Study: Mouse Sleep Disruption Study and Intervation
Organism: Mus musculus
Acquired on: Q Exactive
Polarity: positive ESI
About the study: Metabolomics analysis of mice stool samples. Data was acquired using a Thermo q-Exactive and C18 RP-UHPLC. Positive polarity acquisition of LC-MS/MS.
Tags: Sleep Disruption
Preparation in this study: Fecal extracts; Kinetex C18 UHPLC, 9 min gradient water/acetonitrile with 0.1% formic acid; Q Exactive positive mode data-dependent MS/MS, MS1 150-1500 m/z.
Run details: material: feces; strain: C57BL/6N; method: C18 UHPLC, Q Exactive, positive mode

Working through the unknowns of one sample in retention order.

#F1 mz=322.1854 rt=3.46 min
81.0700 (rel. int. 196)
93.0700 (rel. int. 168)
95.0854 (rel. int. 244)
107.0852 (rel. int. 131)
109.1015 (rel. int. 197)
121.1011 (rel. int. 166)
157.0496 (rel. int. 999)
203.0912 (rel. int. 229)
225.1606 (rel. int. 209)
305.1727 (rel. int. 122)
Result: C14H28NO7+; most likely C14H24O7 as [M+NH4]+. No structure assigned.
Peak assignments: 203.0912 C9H15O5+ | 157.0496 C7H9O4+ | 121.1011 C9H13+ | 109.1015 C8H13+ | 107.0852 C8H11+ | 95.0854 C7H11+ | 93.0700 C7H9+ | 81.0700 C6H9+

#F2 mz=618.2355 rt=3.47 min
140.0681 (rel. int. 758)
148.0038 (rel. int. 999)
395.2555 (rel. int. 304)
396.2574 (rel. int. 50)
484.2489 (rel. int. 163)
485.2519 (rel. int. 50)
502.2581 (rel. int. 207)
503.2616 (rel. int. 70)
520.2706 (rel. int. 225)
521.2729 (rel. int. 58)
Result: [M+Na]+ of C26H45NO10S2; a weak lead is 3-Sulfocholyltaurine, CC(CCC(=O)NCCS(=O)(=O)O)C1CCC2C3C(O)CC4CC(OS(=O)(=O)O)CCC4(C)C3CC(O)C12C or something close to it. Class: Steroids and steroid derivatives.
Chance of each structure for C26H45NO10S2 [M+Na]+: 0.09 3-Sulfocholyltaurine, CC(CCC(=O)NCCS(=O)(=O)O)C1CCC2C3C(O)CC4CC(OS(=O)(=O)O)CCC4(C)C3CC(O)C12C | 0.09 CC(CCC(=O)NCCS(=O)(=O)O)C1CCC2C3C(OS(=O)(=O)O)CC4CC(O)CCC4(C)C3CC(O)C12C | 0.07 CC(CCC(=O)NCCS(=O)(=O)O)C1CCC2C3C(OS(=O)(=O)O)C(O)C4CC(O)CCC4(C)C3CCC12C | 0.75 none of these
Peak assignments: 520.2706 C26H43NNaO6S+ (loss of H2O4S) | 148.0038 C2H7NNaO3S+ | 140.0681 C5H11NNaO2+

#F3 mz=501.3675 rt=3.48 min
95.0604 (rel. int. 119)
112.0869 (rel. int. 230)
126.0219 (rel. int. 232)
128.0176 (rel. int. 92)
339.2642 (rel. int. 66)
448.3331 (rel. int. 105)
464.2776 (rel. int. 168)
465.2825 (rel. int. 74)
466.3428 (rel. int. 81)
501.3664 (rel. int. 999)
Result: [M+Na]+ of C28H50N2O4; a weak lead is Putrescine-CA, CC(CCC(=O)NCCCCN)C1CCC2C3C(O)CC4CC(O)CCC4(C)C3CC(O)C12C or something close to it. Another ion of the same compound would help confirm this.
Peak assignments: 501.3664 C28H50N2NaO4+ precursor | 95.0604 C5H7N2+

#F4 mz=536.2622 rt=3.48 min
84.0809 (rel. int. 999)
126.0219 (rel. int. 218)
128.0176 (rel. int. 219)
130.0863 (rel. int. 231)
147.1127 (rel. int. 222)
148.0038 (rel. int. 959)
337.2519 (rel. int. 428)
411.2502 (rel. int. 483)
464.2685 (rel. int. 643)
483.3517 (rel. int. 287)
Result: Fragments with one fitting formula: 147.1127 C6H15N2O2+, 84.0809 C5H10N+. Tentative formulas, best first: C23H42N3O9S+ (83% of fragment height). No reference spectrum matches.

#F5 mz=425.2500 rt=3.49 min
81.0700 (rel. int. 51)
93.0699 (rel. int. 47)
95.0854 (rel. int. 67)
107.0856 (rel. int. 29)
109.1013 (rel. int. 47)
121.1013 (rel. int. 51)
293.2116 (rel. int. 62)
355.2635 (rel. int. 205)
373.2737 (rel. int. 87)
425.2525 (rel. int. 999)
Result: Fragments with one fitting formula: 121.1013 C9H13+, 109.1013 C8H13+, 107.0856 C8H11+, 95.0854 C7H11+, 93.0699 C7H9+, 81.0700 C6H9+. No formula scored well. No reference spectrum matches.

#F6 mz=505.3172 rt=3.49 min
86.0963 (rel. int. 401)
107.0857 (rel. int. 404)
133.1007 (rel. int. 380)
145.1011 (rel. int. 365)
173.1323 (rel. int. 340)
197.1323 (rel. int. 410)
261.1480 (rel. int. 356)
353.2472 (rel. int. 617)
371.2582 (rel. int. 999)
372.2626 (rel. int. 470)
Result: Fragments with one fitting formula: 173.1323 C13H17+, 145.1011 C11H13+, 133.1007 C10H13+, 107.0857 C8H11+, 86.0963 C5H12N+. No formula scored well. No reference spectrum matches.

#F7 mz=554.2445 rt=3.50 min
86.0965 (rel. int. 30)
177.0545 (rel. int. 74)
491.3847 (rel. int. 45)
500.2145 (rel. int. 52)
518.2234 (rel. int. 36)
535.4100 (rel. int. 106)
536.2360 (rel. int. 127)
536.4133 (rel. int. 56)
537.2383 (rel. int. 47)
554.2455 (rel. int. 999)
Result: Losses from the precursor: H2O to 536.2360, 2 H2O to 518.2234, 3 H2O to 500.2145. Fragments with one fitting formula: 86.0965 C5H12N+. No formula scored well. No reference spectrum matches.

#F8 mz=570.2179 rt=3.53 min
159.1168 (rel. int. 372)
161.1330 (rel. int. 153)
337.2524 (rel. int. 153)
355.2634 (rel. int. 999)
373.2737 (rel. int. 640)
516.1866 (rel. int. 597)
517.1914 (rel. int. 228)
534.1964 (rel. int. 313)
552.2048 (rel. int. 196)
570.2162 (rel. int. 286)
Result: Losses from the precursor: 2 H2O to 534.1964, 3 H2O to 516.1866. Fragments with one fitting formula: 161.1330 C12H17+, 159.1168 C12H15+. No formula scored well. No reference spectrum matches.

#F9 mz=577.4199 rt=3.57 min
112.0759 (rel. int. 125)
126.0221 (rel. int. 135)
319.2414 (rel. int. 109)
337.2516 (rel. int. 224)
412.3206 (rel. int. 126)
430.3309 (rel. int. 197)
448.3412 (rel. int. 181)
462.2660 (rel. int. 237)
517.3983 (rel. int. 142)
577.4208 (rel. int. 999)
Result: Best ion formula, uncertain: C33H57N2O6+.
Peak assignments: 577.4208 C33H57N2O6+ precursor | 517.3983 C31H53N2O4+ (loss of C2H4O2) | 448.3412 C27H46NO4+ | 430.3309 C27H44NO3+ | 412.3206 C27H42NO2+ | 112.0759 C6H10NO+

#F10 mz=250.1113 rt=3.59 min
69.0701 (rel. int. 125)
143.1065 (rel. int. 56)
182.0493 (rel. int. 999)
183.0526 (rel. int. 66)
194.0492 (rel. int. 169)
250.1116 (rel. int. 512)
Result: Tentatively N-(3-methylbut-2-enyl)-2-methylsulfanyl-7H-purin-6-amine, CSc1nc(NCC=C(C)C)c2[nH]cnc2n1 (C11H15N5S, [M+H]+).
Chance of each structure for C11H15N5S [M+H]+: 0.62 N-(3-methylbut-2-enyl)-2-methylsulfanyl-7H-purin-6-amine, CSc1nc(NCC=C(C)C)c2[nH]cnc2n1 | 0.38 none of these
Peak assignments: 250.1116 C11H16N5S+ precursor | 194.0492 C7H8N5S+ (loss of C4H8) | 182.0493 C6H8N5S+ (loss of C5H8) | 69.0701 C5H9+

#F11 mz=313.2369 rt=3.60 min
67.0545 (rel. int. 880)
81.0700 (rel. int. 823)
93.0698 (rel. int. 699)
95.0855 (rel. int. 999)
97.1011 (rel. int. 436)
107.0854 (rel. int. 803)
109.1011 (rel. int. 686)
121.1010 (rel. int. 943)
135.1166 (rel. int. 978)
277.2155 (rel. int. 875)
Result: Tentatively the lipid FA 18:1;O3 (C18H34O5, [M+H-H2O]+).
Peak assignments: 277.2155 C18H29O2+ (loss of 2 H2O) | 135.1166 C10H15+ | 121.1010 C9H13+ | 109.1011 C8H13+ | 107.0854 C8H11+ | 97.1011 C7H13+ | 95.0855 C7H11+ | 93.0698 C7H9+ | 81.0700 C6H9+ | 67.0545 C5H7+

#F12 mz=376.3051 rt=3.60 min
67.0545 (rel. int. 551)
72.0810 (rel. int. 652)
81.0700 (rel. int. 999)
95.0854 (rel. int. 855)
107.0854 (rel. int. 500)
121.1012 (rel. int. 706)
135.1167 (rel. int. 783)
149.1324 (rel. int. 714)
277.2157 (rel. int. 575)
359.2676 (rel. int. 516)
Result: Best ion formula, uncertain: C20H42NO5+.
Peak assignments: 277.2157 C18H29O2+ (loss of C2H13NO3) | 149.1324 C11H17+ | 135.1167 C10H15+ | 121.1012 C9H13+ | 107.0854 C8H11+ | 95.0854 C7H11+ | 81.0700 C6H9+ | 67.0545 C5H7+

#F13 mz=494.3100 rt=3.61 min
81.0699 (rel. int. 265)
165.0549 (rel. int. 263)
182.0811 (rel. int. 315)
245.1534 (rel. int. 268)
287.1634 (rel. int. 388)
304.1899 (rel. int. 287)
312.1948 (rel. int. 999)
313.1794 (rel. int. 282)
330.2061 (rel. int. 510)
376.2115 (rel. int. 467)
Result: C27H44NO7+; most likely C27H43NO7 as [M+H]+. No structure assigned.
Peak assignments: 376.2115 C21H30NO5+ | 330.2061 C20H28NO3+ | 312.1948 C17H28O5+• | 304.1899 C18H26NO3+ | 287.1634 C18H23O3+ | 245.1534 C16H21O2+ | 182.0811 C9H12NO3+ | 165.0549 C9H9O3+ | 81.0699 C6H9+

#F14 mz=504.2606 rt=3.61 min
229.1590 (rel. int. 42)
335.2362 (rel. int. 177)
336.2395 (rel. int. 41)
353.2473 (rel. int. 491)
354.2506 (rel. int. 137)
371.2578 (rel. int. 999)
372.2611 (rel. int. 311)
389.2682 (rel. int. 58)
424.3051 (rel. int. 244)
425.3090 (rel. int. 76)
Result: Best ion formula, uncertain: C24H42NO8S+.

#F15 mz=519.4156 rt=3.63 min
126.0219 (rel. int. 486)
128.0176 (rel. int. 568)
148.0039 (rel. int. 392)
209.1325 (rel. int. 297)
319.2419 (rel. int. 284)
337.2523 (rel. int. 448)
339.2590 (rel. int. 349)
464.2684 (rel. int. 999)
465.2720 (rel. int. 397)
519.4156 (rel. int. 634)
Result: Ion formula C31H55N2O4+; adduct and structure open. This scan alone may not settle the call.

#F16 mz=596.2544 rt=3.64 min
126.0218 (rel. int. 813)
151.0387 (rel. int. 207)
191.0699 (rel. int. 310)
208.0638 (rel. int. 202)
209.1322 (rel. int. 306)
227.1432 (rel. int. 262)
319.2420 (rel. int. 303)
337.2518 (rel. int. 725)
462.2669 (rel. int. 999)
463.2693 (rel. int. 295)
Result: [M+H]+ of C26H45NO10S2; a weak lead is 3-Sulfocholyltaurine, CC(CCC(=O)NCCS(=O)(=O)O)C1CCC2C3C(O)CC4CC(OS(=O)(=O)O)CCC4(C)C3CC(O)C12C or something close to it. Class: Steroids and steroid derivatives.
Chance of each structure for C26H45NO10S2 [M+H]+: 0.25 3-Sulfocholyltaurine, CC(CCC(=O)NCCS(=O)(=O)O)C1CCC2C3C(O)CC4CC(OS(=O)(=O)O)CCC4(C)C3CC(O)C12C | 0.13 CC(CCC(=O)NCCS(=O)(=O)O)C1CCC2C3C(OS(=O)(=O)O)CC4CC(O)CCC4(C)C3CC(O)C12C | 0.06 CC(CCC(=O)NCCS(=O)(=O)O)C1CCC2C3C(OS(=O)(=O)O)C(O)C4CC(O)CCC4(C)C3CCC12C | 0.56 none of these
Peak assignments: 462.2669 C22H40NO9+ | 337.2518 C24H33O+ | 319.2420 C24H31+ | 227.1432 C16H19O+ | 209.1322 C16H17+ | 208.0638 C7H14NO4S+ | 191.0699 C11H11O3+ | 151.0387 C8H7O3+ | 126.0218 C2H8NO3S+

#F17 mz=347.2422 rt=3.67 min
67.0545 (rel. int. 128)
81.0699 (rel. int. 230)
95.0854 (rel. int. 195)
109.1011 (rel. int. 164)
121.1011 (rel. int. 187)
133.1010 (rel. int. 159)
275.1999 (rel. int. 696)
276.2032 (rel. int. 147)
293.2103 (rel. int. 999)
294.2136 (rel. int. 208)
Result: C18H35O6+; most likely C18H34O6 as [M+H]+. No structure assigned. Class: Fatty Acyls.
Chance of each structure for C18H34O6 [M+H]+: 0.30 Phloionic acid, O=C(O)CCCCCCCC(O)C(O)CCCCCCCC(=O)O | 0.70 none of these
Peak assignments: 293.2103 C18H29O3+ (loss of 3 H2O) | 275.1999 C18H27O2+ (loss of H8O4) | 133.1010 C10H13+ | 121.1011 C9H13+ | 109.1011 C8H13+ | 95.0854 C7H11+ | 81.0699 C6H9+ | 67.0545 C5H7+

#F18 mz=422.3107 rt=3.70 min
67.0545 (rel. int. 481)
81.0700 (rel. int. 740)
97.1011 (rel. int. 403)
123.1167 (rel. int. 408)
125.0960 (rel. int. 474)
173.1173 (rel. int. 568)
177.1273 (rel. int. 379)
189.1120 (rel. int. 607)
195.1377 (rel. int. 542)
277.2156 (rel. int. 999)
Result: Probably MG 18:1;O3, C21H40O7, as [M+NH4]+.
Peak assignments: 277.2156 C18H29O2+ | 195.1377 C12H19O2+ | 189.1120 C9H17O4+ | 177.1273 C12H17O+ | 173.1173 C9H17O3+ | 125.0960 C8H13O+ | 123.1167 C9H15+ | 97.1011 C7H13+ | 81.0700 C6H9+ | 67.0545 C5H7+

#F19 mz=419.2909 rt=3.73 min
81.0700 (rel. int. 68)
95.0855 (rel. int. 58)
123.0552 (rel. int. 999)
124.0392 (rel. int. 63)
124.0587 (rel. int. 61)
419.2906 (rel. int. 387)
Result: Fragments with one fitting formula: 95.0855 C7H11+, 81.0700 C6H9+. Tentative formulas, best first: C24H39N2O4+ (94% of fragment height). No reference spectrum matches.

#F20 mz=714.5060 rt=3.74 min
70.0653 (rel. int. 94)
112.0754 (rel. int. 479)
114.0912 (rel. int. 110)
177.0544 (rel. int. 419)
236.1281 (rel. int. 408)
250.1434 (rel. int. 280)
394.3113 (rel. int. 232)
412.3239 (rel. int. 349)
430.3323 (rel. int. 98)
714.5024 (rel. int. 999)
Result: Best ion formula, uncertain: C39H73NO8P+. The call may need more than this one scan.
Peak assignments: 714.5024 C39H73NO8P+ precursor | 430.3323 C27H44NO3+ | 250.1434 C14H20NO3+ | 236.1281 C13H18NO3+ | 177.0544 C10H9O3+ | 114.0912 C6H12NO+ | 112.0754 C6H10NO+ | 70.0653 C4H8N+

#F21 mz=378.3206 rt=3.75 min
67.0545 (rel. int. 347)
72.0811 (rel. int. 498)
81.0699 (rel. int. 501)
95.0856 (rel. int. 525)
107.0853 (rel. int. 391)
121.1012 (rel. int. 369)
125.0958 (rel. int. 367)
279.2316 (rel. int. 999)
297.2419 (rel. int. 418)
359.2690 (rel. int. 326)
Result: Best ion formula, uncertain: C20H44NO5+. This scan alone may not settle the call.
Peak assignments: 297.2419 C18H33O3+ (loss of C2H11NO2) | 279.2316 C18H31O2+ (loss of C2H13NO3) | 125.0958 C8H13O+ | 121.1012 C9H13+ | 107.0853 C8H11+ | 95.0856 C7H11+ | 81.0699 C6H9+ | 67.0545 C5H7+

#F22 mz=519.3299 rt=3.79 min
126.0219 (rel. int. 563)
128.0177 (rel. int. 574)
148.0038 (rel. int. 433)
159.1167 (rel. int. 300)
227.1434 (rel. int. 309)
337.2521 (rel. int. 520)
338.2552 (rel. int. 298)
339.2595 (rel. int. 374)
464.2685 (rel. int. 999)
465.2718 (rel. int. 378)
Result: C30H47O7+; most likely C30H46O7 as [M+H]+. No structure assigned. This scan alone may not settle the call.
Peak assignments: 337.2521 C24H33O+ | 227.1434 C16H19O+ | 159.1167 C12H15+

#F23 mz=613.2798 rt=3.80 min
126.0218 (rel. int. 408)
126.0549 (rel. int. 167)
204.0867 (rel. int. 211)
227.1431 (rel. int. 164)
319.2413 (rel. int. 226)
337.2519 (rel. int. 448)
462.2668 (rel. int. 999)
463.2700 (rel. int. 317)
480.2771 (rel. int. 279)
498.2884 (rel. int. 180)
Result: [M+NH4]+ of C26H45NO10S2; a weak lead is 3-Sulfocholyltaurine, CC(CCC(=O)NCCS(=O)(=O)O)C1CCC2C3C(O)CC4CC(OS(=O)(=O)O)CCC4(C)C3CC(O)C12C or something close to it. Class: Steroids and steroid derivatives.
Chance of each structure for C26H45NO10S2 [M+NH4]+: 0.23 3-Sulfocholyltaurine, CC(CCC(=O)NCCS(=O)(=O)O)C1CCC2C3C(O)CC4CC(OS(=O)(=O)O)CCC4(C)C3CC(O)C12C | 0.14 CC(CCC(=O)NCCS(=O)(=O)O)C1CCC2C3C(OS(=O)(=O)O)CC4CC(O)CCC4(C)C3CC(O)C12C | 0.03 CC(CCC(=O)NCCS(=O)(=O)O)C1CCC2C3C(O)CC4CC(O)CCC4(C)C3CC(OS(=O)(=O)O)C12C (in silico) | 0.60 none of these
Peak assignments: 498.2884 C23H48NO6S2+ | 480.2771 C22H42NO10+ | 462.2668 C22H40NO9+ | 227.1431 C16H19O+ | 126.0549 C6H8NO2+ | 126.0218 C2H8NO3S+

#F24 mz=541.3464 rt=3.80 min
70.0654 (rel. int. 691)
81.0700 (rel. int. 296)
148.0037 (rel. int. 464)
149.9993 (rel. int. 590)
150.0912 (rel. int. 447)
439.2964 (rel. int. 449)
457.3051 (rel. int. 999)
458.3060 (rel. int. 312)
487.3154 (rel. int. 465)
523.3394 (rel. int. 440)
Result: Losses from the precursor: 3 H2O to 487.3154. Fragments with one fitting formula: 81.0700 C6H9+, 70.0654 C4H8N+. No formula scored well. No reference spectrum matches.

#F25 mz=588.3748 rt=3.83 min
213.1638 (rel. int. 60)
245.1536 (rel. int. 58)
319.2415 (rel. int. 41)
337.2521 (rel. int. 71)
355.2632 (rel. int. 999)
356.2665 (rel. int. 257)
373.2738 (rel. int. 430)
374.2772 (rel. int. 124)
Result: C30H54NO10+; most likely C30H50O10 as [M+NH4]+. No structure assigned. Some main peaks are unassigned, so the spectrum may be mixed.

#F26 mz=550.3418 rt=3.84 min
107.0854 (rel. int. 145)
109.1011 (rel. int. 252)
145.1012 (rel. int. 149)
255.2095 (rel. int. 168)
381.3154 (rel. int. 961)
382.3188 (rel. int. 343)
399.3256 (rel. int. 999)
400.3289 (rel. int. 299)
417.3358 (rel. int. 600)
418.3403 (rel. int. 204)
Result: C27H52NO8S+; most likely C27H48O8S as [M+NH4]+. No structure assigned.

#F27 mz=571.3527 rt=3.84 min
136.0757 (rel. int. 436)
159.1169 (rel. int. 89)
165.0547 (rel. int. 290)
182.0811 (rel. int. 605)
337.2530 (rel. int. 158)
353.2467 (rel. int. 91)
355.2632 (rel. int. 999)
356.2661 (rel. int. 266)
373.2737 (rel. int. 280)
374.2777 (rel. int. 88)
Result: Fragments with one fitting formula: 159.1169 C12H15+. Tentative formulas, best first: C36H47N2O4+ (96% of fragment height). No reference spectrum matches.

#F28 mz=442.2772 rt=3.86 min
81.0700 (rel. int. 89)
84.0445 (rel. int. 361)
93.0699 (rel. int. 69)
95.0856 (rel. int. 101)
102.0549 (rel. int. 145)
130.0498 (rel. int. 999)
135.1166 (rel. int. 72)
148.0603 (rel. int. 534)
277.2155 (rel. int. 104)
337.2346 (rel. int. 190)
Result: C23H40NO7+; most likely C23H39NO7 as [M+H]+. No structure assigned. Class: Carboxylic acids and derivatives.
Peak assignments: 277.2155 C18H29O2+ | 148.0603 C5H10NO4+ | 135.1166 C10H15+ | 130.0498 C5H8NO3+ | 102.0549 C4H8NO2+ | 95.0856 C7H11+ | 93.0699 C7H9+ | 84.0445 C4H6NO+ | 81.0700 C6H9+

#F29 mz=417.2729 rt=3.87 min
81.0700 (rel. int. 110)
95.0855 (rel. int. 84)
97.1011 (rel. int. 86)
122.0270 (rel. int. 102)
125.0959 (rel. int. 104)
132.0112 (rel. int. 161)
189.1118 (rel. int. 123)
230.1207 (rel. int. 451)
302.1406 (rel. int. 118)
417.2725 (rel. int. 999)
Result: Fragments with one fitting formula: 97.1011 C7H13+, 95.0855 C7H11+, 81.0700 C6H9+. No formula scored well. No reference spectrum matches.

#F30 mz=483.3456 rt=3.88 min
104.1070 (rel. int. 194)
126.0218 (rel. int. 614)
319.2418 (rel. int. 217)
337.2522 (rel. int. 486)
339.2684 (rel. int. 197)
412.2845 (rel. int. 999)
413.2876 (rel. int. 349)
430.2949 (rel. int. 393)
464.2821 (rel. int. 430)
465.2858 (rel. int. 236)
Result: [M+NH4]+ of C26H43NO6; probably glycocholic acid, CC(CCC(=O)NCC(=O)O)C1CCC2C3C(O)CC4CC(O)CCC4(C)C3CC(O)C12C or a near isomer. Class: Steroids and steroid derivatives.
Chance of each structure for C26H43NO6 [M+NH4]+: 0.15 glycohyocholic acid, CC(CCC(=O)NCC(=O)O)C1CCC2C3C(O)C(O)C4CC(O)CCC4(C)C3CCC12C | 0.07 CC(CCC(=O)NCC(=O)O)C1CCC2C3(O)CCC4CC(O)CCC4(C)C3CC(O)C12C | 0.06 glycocholic acid, CC(CCC(=O)NCC(=O)O)C1CCC2C3C(O)CC4CC(O)CCC4(C)C3CC(O)C12C | 0.04 CC(CCC(=O)NCC(=O)O)C1CCC2C3CC(O)C4CC(O)CCC4(C)C3CC(O)C12C | 0.68 none of these
Peak assignments: 430.2949 C26H40NO4+ (loss of 2 H2O + NH3) | 412.2845 C26H38NO3+ (loss of H9NO3) | 339.2684 C24H35O+ | 337.2522 C24H33O+ | 319.2418 C24H31+ | 104.1070 C5H14NO+
